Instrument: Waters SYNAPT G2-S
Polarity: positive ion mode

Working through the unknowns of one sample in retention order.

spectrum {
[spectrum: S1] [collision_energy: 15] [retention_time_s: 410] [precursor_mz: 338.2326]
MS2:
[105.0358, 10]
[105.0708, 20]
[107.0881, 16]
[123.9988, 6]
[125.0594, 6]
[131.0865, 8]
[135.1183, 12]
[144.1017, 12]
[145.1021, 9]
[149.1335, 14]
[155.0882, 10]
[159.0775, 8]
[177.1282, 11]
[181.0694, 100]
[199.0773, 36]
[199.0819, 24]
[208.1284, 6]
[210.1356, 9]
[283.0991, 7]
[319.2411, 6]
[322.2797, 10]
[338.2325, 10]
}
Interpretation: Best ion formula, uncertain: C19H32NO4+. A better scan would help confirm this. Much of the strong signal is not assigned to this ion.

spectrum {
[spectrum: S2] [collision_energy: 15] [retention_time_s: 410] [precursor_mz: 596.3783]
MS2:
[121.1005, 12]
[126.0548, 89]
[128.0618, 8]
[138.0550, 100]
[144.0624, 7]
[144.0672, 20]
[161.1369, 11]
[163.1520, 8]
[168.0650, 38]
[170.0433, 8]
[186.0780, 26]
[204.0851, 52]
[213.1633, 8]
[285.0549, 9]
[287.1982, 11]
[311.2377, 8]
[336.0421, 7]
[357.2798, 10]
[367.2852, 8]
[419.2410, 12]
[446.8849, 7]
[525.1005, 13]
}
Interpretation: Best ion formula, uncertain: C32H54NO9+. (p = 0.57).
Structure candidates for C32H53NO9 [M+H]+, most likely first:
CC(=O)NC1C(OC2CCC3(C)C(C2)CC(O)C2C3CCC3(C)C(C(C)CCC(=O)O)CCC23)OC(CO)C(O)C1O: 0.20
CC(=O)NC1C(OC2CCC3(C)C(CCC4C3CC(O)C3(C)C(C(C)CCC(=O)O)CCC43)C2)OC(CO)C(O)C1O: 0.11
CC(=O)NC1C(OC2CCC3(C)C(C2)C(O)CC2C4CCC(C(C)CCC(=O)O)C4(C)CCC23)OC(CO)C(O)C1O: 0.06
CC(=O)NC1C(OC2CC3C4CCC(C(C)CCC(=O)O)C4(C)CCC3C3(C)CCC(O)CC23)OC(CO)C(O)C1O: 0.04
CC(=O)NC1C(OC2CC3CC(O)CCC3(C)C3CCC4(C)C(C(C)CCC(=O)O)CCC4C23)OC(CO)C(O)C1O: 0.04
other: 0.55

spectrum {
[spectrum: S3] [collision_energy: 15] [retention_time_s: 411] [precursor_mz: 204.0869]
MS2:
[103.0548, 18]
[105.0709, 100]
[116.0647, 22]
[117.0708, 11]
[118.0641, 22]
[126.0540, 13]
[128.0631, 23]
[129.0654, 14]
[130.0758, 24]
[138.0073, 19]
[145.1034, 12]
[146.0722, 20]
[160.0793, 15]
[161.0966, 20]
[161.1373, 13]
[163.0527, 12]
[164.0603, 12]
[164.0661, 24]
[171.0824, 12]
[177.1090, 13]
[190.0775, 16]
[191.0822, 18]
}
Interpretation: Ion formula C8H14NO5+; adduct and structure open. A better scan would help confirm this. Much of the strong signal is not assigned to this ion.

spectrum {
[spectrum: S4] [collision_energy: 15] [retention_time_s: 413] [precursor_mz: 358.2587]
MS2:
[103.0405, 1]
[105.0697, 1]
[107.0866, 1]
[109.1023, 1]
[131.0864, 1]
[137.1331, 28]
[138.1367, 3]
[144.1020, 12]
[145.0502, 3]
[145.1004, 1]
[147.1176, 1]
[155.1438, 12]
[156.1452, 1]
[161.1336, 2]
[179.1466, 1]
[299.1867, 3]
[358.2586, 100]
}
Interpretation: Likely formula C19H35NO5 ([M+H]+, ion C19H36NO5+). (p = 0.86)

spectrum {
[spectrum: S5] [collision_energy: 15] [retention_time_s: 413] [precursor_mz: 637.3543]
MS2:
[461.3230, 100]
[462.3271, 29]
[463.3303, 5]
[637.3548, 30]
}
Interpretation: Best ion formula, uncertain: C32H54NaO11+. A better scan would help confirm this. (p = 0.79)

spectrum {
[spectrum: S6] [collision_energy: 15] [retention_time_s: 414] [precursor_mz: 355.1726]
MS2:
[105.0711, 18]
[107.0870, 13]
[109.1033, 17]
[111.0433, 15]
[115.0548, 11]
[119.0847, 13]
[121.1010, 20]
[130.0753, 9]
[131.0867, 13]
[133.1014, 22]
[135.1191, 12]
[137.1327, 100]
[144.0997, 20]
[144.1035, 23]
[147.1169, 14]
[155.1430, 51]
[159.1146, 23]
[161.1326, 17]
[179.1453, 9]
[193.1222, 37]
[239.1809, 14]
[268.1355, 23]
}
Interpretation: Likely formula C16H28O7 ([M+Na]+, ion C16H28NaO7+). A better scan would help confirm this. (p = 0.80).
Structure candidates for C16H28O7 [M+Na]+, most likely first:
CC1CCC(C(C)C)C(OC2OC(C(=O)O)C(O)C(O)C2O)C1: 0.23
other: 0.77

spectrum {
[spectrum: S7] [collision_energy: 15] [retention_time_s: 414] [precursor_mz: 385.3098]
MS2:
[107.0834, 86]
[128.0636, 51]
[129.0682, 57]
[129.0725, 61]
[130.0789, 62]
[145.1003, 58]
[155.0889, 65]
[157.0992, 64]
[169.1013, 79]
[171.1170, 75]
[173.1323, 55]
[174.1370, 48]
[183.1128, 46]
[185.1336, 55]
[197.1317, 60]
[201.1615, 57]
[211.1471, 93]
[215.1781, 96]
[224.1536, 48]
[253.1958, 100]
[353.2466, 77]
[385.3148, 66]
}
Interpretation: Ion formula C26H41O2+; adduct and structure open. A better scan would help confirm this. (p = 0.98)

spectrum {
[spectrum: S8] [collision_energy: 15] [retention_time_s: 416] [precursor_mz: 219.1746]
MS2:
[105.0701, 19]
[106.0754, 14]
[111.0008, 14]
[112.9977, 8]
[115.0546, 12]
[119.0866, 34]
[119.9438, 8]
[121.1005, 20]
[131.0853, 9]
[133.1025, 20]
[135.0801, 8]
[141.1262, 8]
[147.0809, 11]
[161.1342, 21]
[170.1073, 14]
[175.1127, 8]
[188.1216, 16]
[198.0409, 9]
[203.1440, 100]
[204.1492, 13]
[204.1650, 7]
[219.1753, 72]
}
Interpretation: Likely 3,5-Di-tert-butyl-4-hydroxybenzyl alcohol, CC(C)(C)c1cc(CO)cc(C(C)(C)C)c1O (C15H24O2, [M+H-H2O]+). (p = 0.78).
Structure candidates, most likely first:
3,5-Di-tert-butyl-4-hydroxybenzyl alcohol, CC(C)(C)c1cc(CO)cc(C(C)(C)C)c1O as [M+H-H2O]+: 0.78
3,5-Di-tert-butylbenzaldehyde, CC(C)(C)c1cc(C=O)cc(C(C)(C)C)c1 as [M+H]+: 0.04
other: 0.18

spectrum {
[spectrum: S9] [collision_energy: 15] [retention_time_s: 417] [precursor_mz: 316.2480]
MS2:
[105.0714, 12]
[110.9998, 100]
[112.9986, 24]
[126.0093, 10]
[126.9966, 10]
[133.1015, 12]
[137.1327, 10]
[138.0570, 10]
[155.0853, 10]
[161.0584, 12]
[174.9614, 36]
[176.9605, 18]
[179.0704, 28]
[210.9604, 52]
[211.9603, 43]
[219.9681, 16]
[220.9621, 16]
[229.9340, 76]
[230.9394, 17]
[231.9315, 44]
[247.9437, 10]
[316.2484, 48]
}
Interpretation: Best ion formula, uncertain: C17H34NO4+. Much of the strong signal is not assigned to this ion.

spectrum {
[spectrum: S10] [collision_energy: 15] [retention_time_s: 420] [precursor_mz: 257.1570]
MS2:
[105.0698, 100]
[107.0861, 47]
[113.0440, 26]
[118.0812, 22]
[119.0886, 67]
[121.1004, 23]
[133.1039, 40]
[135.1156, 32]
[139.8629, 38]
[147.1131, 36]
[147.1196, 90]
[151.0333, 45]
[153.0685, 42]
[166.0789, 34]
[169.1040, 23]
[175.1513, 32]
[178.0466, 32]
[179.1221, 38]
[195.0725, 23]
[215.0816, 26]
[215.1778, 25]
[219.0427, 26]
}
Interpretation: Best ion formula, uncertain: C14H25O2S+.

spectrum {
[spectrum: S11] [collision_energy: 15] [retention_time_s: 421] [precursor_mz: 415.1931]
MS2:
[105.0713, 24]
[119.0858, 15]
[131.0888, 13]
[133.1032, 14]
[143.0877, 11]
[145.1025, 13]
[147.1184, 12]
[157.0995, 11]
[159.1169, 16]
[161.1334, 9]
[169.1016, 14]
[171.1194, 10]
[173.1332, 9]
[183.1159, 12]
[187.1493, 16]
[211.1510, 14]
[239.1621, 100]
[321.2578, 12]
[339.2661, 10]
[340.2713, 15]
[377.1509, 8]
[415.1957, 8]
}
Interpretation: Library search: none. No formula scored well. Losses from the precursor: C6H8O6 to 239.1621. By mass alone: 173.1332 C13H17+, 169.1016 C13H13+, 159.1169 C12H15+, 145.1025 C11H13+, 119.0858 C9H11+.

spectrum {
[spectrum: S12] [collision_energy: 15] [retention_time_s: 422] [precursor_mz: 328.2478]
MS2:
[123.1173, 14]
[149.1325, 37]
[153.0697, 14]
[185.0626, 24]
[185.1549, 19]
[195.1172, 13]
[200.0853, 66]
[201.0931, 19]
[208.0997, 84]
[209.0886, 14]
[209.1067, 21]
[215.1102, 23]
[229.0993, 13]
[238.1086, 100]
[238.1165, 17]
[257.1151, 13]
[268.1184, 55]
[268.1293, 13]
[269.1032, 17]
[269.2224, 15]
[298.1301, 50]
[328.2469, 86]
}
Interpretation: Best ion formula, uncertain: C18H34NO4+. A better scan would help confirm this. Much of the strong signal is not assigned to this ion.

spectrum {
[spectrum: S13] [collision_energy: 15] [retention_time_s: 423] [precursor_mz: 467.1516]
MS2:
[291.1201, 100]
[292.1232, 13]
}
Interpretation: Best ion formula, uncertain: C20H28NaO11+. (p = 0.63)

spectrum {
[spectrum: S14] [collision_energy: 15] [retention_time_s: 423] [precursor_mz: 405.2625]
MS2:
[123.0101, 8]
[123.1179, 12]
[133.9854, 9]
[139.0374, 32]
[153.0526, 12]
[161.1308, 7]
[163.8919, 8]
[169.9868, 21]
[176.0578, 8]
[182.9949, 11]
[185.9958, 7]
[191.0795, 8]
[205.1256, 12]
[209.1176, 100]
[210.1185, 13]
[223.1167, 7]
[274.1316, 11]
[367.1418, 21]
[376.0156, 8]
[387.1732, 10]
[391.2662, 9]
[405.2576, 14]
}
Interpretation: Best ion formula, uncertain: C24H37O5+. A better scan would help confirm this. Much of the strong signal is not assigned to this ion.

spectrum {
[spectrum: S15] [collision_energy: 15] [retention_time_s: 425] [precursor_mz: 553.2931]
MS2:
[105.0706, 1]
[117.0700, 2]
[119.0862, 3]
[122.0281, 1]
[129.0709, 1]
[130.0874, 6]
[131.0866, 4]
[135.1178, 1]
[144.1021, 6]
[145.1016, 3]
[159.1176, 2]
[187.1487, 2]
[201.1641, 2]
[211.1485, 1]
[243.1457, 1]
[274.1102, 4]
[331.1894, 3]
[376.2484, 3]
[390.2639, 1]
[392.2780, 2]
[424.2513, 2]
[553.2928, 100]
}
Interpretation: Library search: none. Candidate ion formulas, none certain: C28H45N2O7S+ 0.09. Losses from the precursor: C5H7NO3 to 424.2513. By mass alone: 145.1016 C11H13+, 131.0866 C10H11+, 130.0874 C6H12NO2+, 119.0862 C9H11+, 117.0700 C9H9+.

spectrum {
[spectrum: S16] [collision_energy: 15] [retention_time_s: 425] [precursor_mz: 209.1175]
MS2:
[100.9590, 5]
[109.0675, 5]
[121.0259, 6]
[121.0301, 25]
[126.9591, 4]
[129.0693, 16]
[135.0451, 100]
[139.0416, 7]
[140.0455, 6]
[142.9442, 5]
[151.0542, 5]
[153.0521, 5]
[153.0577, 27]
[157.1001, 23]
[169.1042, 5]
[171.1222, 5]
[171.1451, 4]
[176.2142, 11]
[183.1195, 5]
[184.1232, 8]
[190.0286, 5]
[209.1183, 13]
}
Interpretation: Best ion formula, uncertain: C12H17O3+. (p = 0.82)

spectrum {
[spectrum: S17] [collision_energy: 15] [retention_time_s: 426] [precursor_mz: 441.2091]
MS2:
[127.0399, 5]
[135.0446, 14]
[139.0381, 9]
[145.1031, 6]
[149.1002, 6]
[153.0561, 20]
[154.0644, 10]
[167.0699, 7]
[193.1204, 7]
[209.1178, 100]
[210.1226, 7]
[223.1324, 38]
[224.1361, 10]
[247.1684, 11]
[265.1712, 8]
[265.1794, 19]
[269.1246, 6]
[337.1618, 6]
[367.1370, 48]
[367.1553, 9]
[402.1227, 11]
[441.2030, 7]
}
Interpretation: Likely formula C20H34O9 ([M+Na]+, ion C20H34NaO9+). A better scan would help confirm this. (p = 0.90)

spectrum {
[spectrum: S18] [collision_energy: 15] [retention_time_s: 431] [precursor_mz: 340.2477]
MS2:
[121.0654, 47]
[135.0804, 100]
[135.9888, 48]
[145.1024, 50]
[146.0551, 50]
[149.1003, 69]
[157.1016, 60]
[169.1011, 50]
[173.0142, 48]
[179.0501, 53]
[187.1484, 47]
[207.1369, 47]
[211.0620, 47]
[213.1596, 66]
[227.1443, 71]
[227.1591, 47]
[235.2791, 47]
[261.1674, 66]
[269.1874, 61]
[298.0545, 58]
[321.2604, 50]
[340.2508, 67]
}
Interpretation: Best ion formula, uncertain: C19H34NO4+. A better scan would help confirm this. Much of the strong signal is not assigned to this ion.

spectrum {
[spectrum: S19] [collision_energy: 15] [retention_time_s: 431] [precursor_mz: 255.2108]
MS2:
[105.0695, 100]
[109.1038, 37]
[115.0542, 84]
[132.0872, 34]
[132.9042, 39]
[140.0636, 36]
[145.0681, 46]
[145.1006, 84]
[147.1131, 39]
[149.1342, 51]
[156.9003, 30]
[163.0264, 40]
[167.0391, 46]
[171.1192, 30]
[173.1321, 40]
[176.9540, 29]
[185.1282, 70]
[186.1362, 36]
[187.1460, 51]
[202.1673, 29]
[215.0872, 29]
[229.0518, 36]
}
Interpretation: Ion formula C19H27+; adduct and structure open. Another ion of the same compound would help confirm this. Much of the strong signal is not assigned to this ion.

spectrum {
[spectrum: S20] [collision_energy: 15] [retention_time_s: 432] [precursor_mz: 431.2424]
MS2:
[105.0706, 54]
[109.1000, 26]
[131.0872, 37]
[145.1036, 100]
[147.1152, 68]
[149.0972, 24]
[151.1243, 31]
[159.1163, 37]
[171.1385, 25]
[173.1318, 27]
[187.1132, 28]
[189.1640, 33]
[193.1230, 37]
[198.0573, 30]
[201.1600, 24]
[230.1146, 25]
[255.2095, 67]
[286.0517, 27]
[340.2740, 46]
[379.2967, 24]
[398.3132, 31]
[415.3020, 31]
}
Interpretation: Best ion formula, uncertain: C25H35O6+. Much of the strong signal is not assigned to this ion.

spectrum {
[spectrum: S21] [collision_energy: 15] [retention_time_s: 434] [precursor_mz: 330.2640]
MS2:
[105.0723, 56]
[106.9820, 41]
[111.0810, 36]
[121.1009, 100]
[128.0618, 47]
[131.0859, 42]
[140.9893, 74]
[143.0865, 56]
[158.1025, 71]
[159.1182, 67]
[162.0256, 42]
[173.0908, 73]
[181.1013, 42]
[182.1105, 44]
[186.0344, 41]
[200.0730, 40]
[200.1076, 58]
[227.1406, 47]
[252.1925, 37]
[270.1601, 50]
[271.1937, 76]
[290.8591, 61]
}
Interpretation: Best ion formula, uncertain: C18H36NO4+. A better scan would help confirm this. Much of the strong signal is not assigned to this ion.

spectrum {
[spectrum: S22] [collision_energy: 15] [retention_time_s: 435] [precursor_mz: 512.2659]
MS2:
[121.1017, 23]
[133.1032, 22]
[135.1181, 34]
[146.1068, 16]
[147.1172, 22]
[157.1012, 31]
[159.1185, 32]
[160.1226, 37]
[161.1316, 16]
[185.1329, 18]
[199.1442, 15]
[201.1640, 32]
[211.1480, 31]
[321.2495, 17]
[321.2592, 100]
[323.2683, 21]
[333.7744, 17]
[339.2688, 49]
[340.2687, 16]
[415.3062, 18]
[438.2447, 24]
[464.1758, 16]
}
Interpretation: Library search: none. No formula scored well. By mass alone: 157.1012 C12H13+, 147.1172 C11H15+, 135.1181 C10H15+, 121.1017 C9H13+.
